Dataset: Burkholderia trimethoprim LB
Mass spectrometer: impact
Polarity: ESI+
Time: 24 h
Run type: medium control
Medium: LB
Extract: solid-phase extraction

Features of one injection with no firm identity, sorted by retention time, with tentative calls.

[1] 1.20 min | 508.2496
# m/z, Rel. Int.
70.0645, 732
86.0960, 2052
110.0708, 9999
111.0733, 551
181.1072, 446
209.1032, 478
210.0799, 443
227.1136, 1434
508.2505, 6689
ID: Best ion formula, uncertain: C22H34N7O7+. A better scan would help confirm this.
Peaks: 508.2505 C22H34N7O7+ (precursor); 227.1136 C9H15N4O3+; 209.1032 C9H13N4O2+; 110.0708 C5H8N3+; 86.0960 C5H12N+; 70.0645 C4H8N+

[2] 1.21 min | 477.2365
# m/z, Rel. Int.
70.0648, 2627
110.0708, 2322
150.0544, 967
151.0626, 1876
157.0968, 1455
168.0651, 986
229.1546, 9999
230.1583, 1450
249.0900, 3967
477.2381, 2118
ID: Best ion formula, uncertain: C20H37N4O7S+.
Peaks: 477.2381 C20H37N4O7S+ (precursor); 229.1546 C11H21N2O3+; 168.0651 C8H10NO3+; 157.0968 C7H13N2O2+; 151.0626 C8H9NO2+•; 150.0544 C8H8NO2+; 110.0708 C5H8N3+; 70.0648 C4H8N+

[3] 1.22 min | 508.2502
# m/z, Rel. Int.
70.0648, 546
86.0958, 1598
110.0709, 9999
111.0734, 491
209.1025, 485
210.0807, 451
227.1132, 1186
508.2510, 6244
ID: The ion is C22H34N7O7+. A better scan would help confirm this.
Peaks: 508.2510 C22H34N7O7+ (precursor); 110.0709 C5H8N3+; 86.0958 C5H12N+; 70.0648 C4H8N+

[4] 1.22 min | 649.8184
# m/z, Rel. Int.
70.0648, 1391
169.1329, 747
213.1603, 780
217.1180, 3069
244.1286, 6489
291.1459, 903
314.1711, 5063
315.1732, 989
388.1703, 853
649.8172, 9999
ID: Low-mass fragments fit 70.0648 C4H8N+. Commonly read as 70.0648 (proline immonium), though other structures fit.

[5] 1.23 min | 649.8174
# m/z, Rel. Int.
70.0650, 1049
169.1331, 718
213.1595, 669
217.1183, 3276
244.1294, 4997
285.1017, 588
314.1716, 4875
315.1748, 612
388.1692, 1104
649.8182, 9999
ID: Low-mass fragments fit 70.0650 C4H8N+. Commonly read as 70.0650 (proline immonium), though other structures fit.

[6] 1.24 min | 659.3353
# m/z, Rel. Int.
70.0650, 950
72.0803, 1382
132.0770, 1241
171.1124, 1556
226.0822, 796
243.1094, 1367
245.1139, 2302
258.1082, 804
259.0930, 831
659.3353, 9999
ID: Likely formula C27H46N8O11 ([M+H]+, ion C27H47N8O11+).
Peaks: 659.3353 C27H47N8O11+ (precursor); 171.1124 C8H15N2O2+; 132.0770 C4H10N3O2+; 72.0803 C4H10N+; 70.0650 C4H8N+

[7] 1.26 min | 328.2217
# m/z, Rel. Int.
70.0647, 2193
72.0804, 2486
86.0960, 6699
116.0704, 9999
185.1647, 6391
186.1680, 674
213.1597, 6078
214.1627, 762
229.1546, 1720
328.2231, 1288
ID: [M+H]+ of C16H29N3O4; a weak lead is Leu-Val-Pro, CC(C)CC(N)C(=O)NC(C(=O)N1CCCC1C(=O)O)C(C)C or something close to it. Likely class: Carboxylic acids and derivatives.
Structure candidates for C16H29N3O4 [M+H]+, most likely first: Ile-Val-Pro, CCC(C)C(N)C(=O)NC(C(=O)N1CCCC1C(=O)O)C(C)C 10%; Val-Ile-Pro, CCC(C)C(NC(=O)C(N)C(C)C)C(=O)N1CCCC1C(=O)O 8%; Leu-Val-Pro, CC(C)CC(N)C(=O)NC(C(=O)N1CCCC1C(=O)O)C(C)C 6%; Val-Leu-Pro, CC(C)CC(NC(=O)C(N)C(C)C)C(=O)N1CCCC1C(=O)O 4%; other 72%
Peaks: 328.2231 C16H30N3O4+ (precursor); 229.1546 C11H21N2O3+ (C5H9NO lost); 213.1597 C11H21N2O2+; 185.1647 C10H21N2O+; 116.0704 C5H10NO2+; 86.0960 C5H12N+; 72.0804 C4H10N+; 70.0647 C4H8N+

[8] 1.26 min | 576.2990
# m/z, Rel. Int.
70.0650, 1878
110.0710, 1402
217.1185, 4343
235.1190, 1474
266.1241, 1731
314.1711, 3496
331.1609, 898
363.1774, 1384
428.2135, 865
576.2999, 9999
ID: Low-mass fragments fit 110.0710 C5H8N3+, 70.0650 C4H8N+. Commonly read as 110.0710 (histidine immonium), 70.0650 (proline immonium), though other structures fit.

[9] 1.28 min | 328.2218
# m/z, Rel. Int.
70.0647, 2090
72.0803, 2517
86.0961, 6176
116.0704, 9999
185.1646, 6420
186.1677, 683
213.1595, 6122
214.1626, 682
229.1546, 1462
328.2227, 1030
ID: [M+H]+ of C16H29N3O4; a weak lead is Leu-Val-Pro, CC(C)CC(N)C(=O)NC(C(=O)N1CCCC1C(=O)O)C(C)C or something close to it. Likely class: Carboxylic acids and derivatives.
Structure candidates for C16H29N3O4 [M+H]+, most likely first: Ile-Val-Pro, CCC(C)C(N)C(=O)NC(C(=O)N1CCCC1C(=O)O)C(C)C 10%; Val-Ile-Pro, CCC(C)C(NC(=O)C(N)C(C)C)C(=O)N1CCCC1C(=O)O 8%; Leu-Val-Pro, CC(C)CC(N)C(=O)NC(C(=O)N1CCCC1C(=O)O)C(C)C 6%; Val-Leu-Pro, CC(C)CC(NC(=O)C(N)C(C)C)C(=O)N1CCCC1C(=O)O 4%; other 72%
Peaks: 328.2227 C16H30N3O4+ (precursor); 229.1546 C11H21N2O3+ (C5H9NO lost); 213.1595 C11H21N2O2+; 185.1646 C10H21N2O+; 116.0704 C5H10NO2+; 86.0961 C5H12N+; 72.0803 C4H10N+; 70.0647 C4H8N+

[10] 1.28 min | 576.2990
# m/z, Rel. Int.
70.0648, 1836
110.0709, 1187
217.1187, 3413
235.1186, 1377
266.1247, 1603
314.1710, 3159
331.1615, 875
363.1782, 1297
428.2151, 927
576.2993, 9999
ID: Low-mass fragments fit 110.0709 C5H8N3+, 70.0648 C4H8N+. Commonly read as 110.0709 (histidine immonium), 70.0648 (proline immonium), though other structures fit.

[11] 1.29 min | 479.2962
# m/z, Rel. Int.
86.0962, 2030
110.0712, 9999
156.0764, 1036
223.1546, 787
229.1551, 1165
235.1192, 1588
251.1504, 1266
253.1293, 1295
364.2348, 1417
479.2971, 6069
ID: Likely formula C23H38N6O5 ([M+H]+, ion C23H39N6O5+). Likely class: Polypeptides. A better scan would help confirm this.
Peaks: 479.2971 C23H39N6O5+ (precursor); 364.2348 C18H30N5O3+; 253.1293 C11H17N4O3+; 251.1504 C12H19N4O2+; 235.1192 C11H15N4O2+; 229.1551 C11H21N2O3+; 156.0764 C6H10N3O2+; 110.0712 C5H8N3+; 86.0962 C5H12N+

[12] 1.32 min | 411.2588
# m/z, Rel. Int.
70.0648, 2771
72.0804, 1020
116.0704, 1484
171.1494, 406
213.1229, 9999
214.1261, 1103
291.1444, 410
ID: [M+H]+ of C20H34N4O5; probably CC(C)C(N)C(=O)NC(C(=O)N1CCCC1C(=O)N1CCCC1C(=O)O)C(C)C or a near isomer. Likely class: Polypeptides.
Structure candidates for C20H34N4O5 [M+H]+, most likely first: CC(C)C(N)C(=O)NC(C(=O)N1CCCC1C(=O)N1CCCC1C(=O)O)C(C)C 76%; other 24%
Peaks: 213.1229 C10H17N2O3+; 171.1494 C9H19N2O+; 116.0704 C5H10NO2+; 72.0804 C4H10N+; 70.0648 C4H8N+

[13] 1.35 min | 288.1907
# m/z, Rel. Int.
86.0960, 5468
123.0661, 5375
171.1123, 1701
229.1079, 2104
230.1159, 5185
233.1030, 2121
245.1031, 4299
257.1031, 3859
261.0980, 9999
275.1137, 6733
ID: Best ion formula, uncertain: C13H26N3O4+. Much of the strong signal is not assigned to this ion.

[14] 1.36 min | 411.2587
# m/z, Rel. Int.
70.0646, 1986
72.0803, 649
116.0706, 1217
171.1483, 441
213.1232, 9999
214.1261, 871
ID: [M+H]+ of C20H34N4O5; probably CC(C)C(N)C(=O)NC(C(=O)N1CCCC1C(=O)N1CCCC1C(=O)O)C(C)C or a near isomer. Likely class: Polypeptides.
Structure candidates for C20H34N4O5 [M+H]+, most likely first: CC(C)C(N)C(=O)NC(C(=O)N1CCCC1C(=O)N1CCCC1C(=O)O)C(C)C 76%; other 24%
Peaks: 213.1232 C10H17N2O3+; 171.1483 C9H19N2O+; 116.0706 C5H10NO2+; 72.0803 C4H10N+; 70.0646 C4H8N+

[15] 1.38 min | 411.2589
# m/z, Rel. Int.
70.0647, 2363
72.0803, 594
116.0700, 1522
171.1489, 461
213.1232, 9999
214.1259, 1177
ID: [M+H]+ of C20H34N4O5; probably CC(C)C(N)C(=O)NC(C(=O)N1CCCC1C(=O)N1CCCC1C(=O)O)C(C)C or a near isomer. Likely class: Polypeptides.
Structure candidates for C20H34N4O5 [M+H]+, most likely first: CC(C)C(N)C(=O)NC(C(=O)N1CCCC1C(=O)N1CCCC1C(=O)O)C(C)C 76%; other 24%
Peaks: 213.1232 C10H17N2O3+; 171.1489 C9H19N2O+; 116.0700 C5H10NO2+; 72.0803 C4H10N+; 70.0647 C4H8N+

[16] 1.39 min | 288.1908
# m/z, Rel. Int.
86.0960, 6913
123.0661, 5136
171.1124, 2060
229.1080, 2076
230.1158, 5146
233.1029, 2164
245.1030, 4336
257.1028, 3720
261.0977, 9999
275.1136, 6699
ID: Best ion formula, uncertain: C13H26N3O4+. Much of the strong signal is not assigned to this ion.

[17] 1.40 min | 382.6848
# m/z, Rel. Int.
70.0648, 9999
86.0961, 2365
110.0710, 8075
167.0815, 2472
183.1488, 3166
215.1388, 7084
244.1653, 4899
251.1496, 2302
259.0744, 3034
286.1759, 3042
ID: Low-mass fragments fit 110.0710 C5H8N3+, 86.0961 C5H12N+, 70.0648 C4H8N+. Commonly read as 110.0710 (histidine immonium), 86.0961 (leucine or isoleucine immonium), 70.0648 (proline immonium), though other structures fit.

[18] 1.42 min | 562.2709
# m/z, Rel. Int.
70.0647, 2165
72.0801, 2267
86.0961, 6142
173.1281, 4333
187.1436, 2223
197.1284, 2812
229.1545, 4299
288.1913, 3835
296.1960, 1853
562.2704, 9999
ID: Likely formula C23H39N5O11 ([M+H]+, ion C23H40N5O11+).
Peaks: 562.2704 C23H40N5O11+ (precursor); 296.1960 C15H26N3O3+; 288.1913 C13H26N3O4+; 229.1545 C11H21N2O3+; 197.1284 C10H17N2O2+; 187.1436 C9H19N2O2+; 173.1281 C8H17N2O2+; 86.0961 C5H12N+; 72.0801 C4H10N+; 70.0647 C4H8N+

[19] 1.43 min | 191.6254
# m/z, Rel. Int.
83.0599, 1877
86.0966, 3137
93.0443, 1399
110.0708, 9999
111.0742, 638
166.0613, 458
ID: Unknown.

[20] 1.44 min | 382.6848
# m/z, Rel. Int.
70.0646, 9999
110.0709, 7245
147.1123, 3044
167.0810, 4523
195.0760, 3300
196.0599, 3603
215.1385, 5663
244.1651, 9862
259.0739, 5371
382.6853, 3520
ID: Low-mass fragments fit 147.1123 C6H15N2O2+, 110.0709 C5H8N3+, 70.0646 C4H8N+. Commonly read as 110.0709 (histidine immonium), 70.0646 (proline immonium), though other structures fit.

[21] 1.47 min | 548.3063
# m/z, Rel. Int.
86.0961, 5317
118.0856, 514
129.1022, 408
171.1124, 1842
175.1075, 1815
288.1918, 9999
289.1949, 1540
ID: Low-mass fragments fit 118.0856 C5H12NO2+, 86.0961 C5H12N+. Commonly read as 86.0961 (leucine or isoleucine immonium), though other structures fit.

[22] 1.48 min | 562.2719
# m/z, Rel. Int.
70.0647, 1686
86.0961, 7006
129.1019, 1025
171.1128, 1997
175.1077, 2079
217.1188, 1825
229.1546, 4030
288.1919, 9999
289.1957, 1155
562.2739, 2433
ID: Best ion formula, uncertain: C23H40N5O11+. A better scan would help confirm this.
Peaks: 562.2739 C23H40N5O11+ (precursor); 288.1919 C13H26N3O4+; 229.1546 C11H21N2O3+; 217.1188 C9H17N2O4+; 175.1077 C7H15N2O3+; 171.1128 C8H15N2O2+; 129.1019 C6H13N2O+; 86.0961 C5H12N+; 70.0647 C4H8N+

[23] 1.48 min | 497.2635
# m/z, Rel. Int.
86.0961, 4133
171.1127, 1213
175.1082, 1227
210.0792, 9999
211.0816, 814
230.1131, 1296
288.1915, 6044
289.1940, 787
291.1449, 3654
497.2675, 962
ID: Low-mass fragments fit 86.0961 C5H12N+. Commonly read as 86.0961 (leucine or isoleucine immonium), though other structures fit.

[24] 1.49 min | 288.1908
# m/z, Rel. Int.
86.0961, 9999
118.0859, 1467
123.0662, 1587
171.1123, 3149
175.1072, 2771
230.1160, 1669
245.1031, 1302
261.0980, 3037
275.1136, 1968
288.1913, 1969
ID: Best ion formula, uncertain: C13H26N3O4+.
Structure candidates for C13H25N3O4 [M+H]+, most likely first: Leu-Gly-Val, CC(C)CC(N)C(=O)NCC(=O)NC(C(=O)O)C(C)C 12%; Ile-Gly-Val, CCC(C)C(N)C(=O)NCC(=O)NC(C(=O)O)C(C)C 9%; other 79%
Peaks: 288.1913 C13H26N3O4+ (precursor); 175.1072 C7H15N2O3+; 171.1123 C8H15N2O2+; 118.0859 C5H12NO2+; 86.0961 C5H12N+

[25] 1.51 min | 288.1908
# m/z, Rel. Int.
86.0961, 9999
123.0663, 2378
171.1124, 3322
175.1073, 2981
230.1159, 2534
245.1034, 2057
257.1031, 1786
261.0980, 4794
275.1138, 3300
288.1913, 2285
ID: Best ion formula, uncertain: C13H26N3O4+.

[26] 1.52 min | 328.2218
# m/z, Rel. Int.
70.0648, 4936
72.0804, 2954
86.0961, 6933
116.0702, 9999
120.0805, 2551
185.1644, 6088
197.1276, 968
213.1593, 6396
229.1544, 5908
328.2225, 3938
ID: [M+H]+ of C16H29N3O4; a weak lead is Leu-Val-Pro, CC(C)CC(N)C(=O)NC(C(=O)N1CCCC1C(=O)O)C(C)C or something close to it. Likely class: Carboxylic acids and derivatives.
Structure candidates for C16H29N3O4 [M+H]+, most likely first: Ile-Val-Pro, CCC(C)C(N)C(=O)NC(C(=O)N1CCCC1C(=O)O)C(C)C 10%; Val-Ile-Pro, CCC(C)C(NC(=O)C(N)C(C)C)C(=O)N1CCCC1C(=O)O 8%; Leu-Val-Pro, CC(C)CC(N)C(=O)NC(C(=O)N1CCCC1C(=O)O)C(C)C 6%; Val-Leu-Pro, CC(C)CC(NC(=O)C(N)C(C)C)C(=O)N1CCCC1C(=O)O 4%; other 72%
Peaks: 328.2225 C16H30N3O4+ (precursor); 229.1544 C11H21N2O3+ (C5H9NO lost); 213.1593 C11H21N2O2+; 197.1276 C10H17N2O2+; 185.1644 C10H21N2O+; 116.0702 C5H10NO2+; 86.0961 C5H12N+; 72.0804 C4H10N+; 70.0648 C4H8N+

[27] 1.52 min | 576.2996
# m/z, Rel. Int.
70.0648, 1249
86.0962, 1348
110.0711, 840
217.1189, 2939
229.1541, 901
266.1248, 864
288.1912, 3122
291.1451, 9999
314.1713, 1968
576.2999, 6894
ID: Best ion formula, uncertain: C28H42N5O8+. A better scan would help confirm this.
Peaks: 576.2999 C28H42N5O8+ (precursor); 314.1713 C14H24N3O5+; 288.1912 C13H26N3O4+; 266.1248 C11H16N5O3+; 229.1541 C11H21N2O3+; 217.1189 C9H17N2O4+; 110.0711 C5H8N3+; 86.0962 C5H12N+; 70.0648 C4H8N+

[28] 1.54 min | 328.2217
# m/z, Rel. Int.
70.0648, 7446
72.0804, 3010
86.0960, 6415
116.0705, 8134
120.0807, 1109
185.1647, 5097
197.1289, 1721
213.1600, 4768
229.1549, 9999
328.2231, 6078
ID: [M+H]+ of C16H29N3O4; a weak lead is Leu-Val-Pro, CC(C)CC(N)C(=O)NC(C(=O)N1CCCC1C(=O)O)C(C)C or something close to it. Likely class: Carboxylic acids and derivatives.
Structure candidates for C16H29N3O4 [M+H]+, most likely first: Ile-Val-Pro, CCC(C)C(N)C(=O)NC(C(=O)N1CCCC1C(=O)O)C(C)C 14%; Leu-Val-Pro, CC(C)CC(N)C(=O)NC(C(=O)N1CCCC1C(=O)O)C(C)C 6%; Val-Ile-Pro, CCC(C)C(NC(=O)C(N)C(C)C)C(=O)N1CCCC1C(=O)O 6%; other 74%
Peaks: 328.2231 C16H30N3O4+ (precursor); 229.1549 C11H21N2O3+ (C5H9NO lost); 213.1600 C11H21N2O2+; 197.1289 C10H17N2O2+; 185.1647 C10H21N2O+; 116.0705 C5H10NO2+; 86.0960 C5H12N+; 72.0804 C4H10N+; 70.0648 C4H8N+

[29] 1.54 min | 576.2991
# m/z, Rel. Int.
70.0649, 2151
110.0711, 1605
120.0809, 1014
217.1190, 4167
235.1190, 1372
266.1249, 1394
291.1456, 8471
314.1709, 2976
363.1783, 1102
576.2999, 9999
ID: Best ion formula, uncertain: C28H42N5O8+. A better scan would help confirm this.
Peaks: 576.2999 C28H42N5O8+ (precursor); 314.1709 C14H24N3O5+; 291.1456 C14H19N4O3+; 266.1249 C11H16N5O3+; 235.1190 C11H15N4O2+; 217.1190 C9H17N2O4+; 110.0711 C5H8N3+; 70.0649 C4H8N+

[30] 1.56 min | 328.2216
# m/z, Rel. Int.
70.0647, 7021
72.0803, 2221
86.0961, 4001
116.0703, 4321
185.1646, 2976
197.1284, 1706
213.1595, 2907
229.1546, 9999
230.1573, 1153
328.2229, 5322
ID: Likely formula C16H29N3O4 ([M+H]+, ion C16H30N3O4+). Likely class: Carboxylic acids and derivatives.
Structure candidates for C16H29N3O4 [M+H]+, most likely first: Diprotin B, CC(C)CC(NC(=O)C1CCCN1C(=O)C(N)C(C)C)C(=O)O 18%; CCC(C)C(NC(=O)C1CCCN1C(=O)C(N)C(C)C)C(=O)O 13%; other 69%
Peaks: 328.2229 C16H30N3O4+ (precursor); 229.1546 C11H21N2O3+ (C5H9NO lost); 213.1595 C11H21N2O2+; 197.1284 C10H17N2O2+; 185.1646 C10H21N2O+; 116.0703 C5H10NO2+; 86.0961 C5H12N+; 72.0803 C4H10N+; 70.0647 C4H8N+

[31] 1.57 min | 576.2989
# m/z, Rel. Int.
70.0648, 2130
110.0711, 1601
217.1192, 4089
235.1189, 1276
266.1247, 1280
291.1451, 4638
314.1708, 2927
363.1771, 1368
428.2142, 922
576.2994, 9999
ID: Best ion formula, uncertain: C28H42N5O8+. A better scan would help confirm this.
Peaks: 576.2994 C28H42N5O8+ (precursor); 428.2142 C18H30N5O7+; 363.1771 C15H27N2O8+; 314.1708 C14H24N3O5+; 266.1247 C11H16N5O3+; 235.1189 C11H15N4O2+; 217.1192 C9H17N2O4+; 110.0711 C5H8N3+; 70.0648 C4H8N+

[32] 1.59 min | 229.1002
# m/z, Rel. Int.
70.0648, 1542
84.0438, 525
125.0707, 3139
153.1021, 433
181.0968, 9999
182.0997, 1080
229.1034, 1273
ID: [M+H]+ of C10H16N2O2S; a weak lead is cyclo(methionylpropyl), CSCCC1NC(=O)C2CCCN2C1=O or something close to it.
Structure candidates for C10H16N2O2S [M+H]+, most likely first: cyclo(methionylpropyl), CSCCC1NC(=O)C2CCCN2C1=O 60%; other 40%
Peaks: 181.0968 C9H13N2O2+ (CH4S lost); 153.1021 C8H13N2O+ (C2H4OS lost); 125.0707 C6H9N2O+; 84.0438 C4H6NO+; 70.0648 C4H8N+

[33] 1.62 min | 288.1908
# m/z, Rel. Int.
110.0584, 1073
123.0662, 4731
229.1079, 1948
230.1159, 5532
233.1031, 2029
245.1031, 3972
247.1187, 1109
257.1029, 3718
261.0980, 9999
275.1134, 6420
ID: Best ion formula, uncertain: C13H26N3O4+. Much of the strong signal is not assigned to this ion.

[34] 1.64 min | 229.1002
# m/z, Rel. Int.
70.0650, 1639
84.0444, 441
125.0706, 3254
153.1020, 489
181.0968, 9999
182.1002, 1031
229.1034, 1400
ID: [M+H]+ of C10H16N2O2S; a weak lead is cyclo(methionylpropyl), CSCCC1NC(=O)C2CCCN2C1=O or something close to it.
Structure candidates for C10H16N2O2S [M+H]+, most likely first: cyclo(methionylpropyl), CSCCC1NC(=O)C2CCCN2C1=O 60%; other 40%
Peaks: 181.0968 C9H13N2O2+ (CH4S lost); 153.1020 C8H13N2O+ (C2H4OS lost); 125.0706 C6H9N2O+; 84.0444 C4H6NO+; 70.0650 C4H8N+
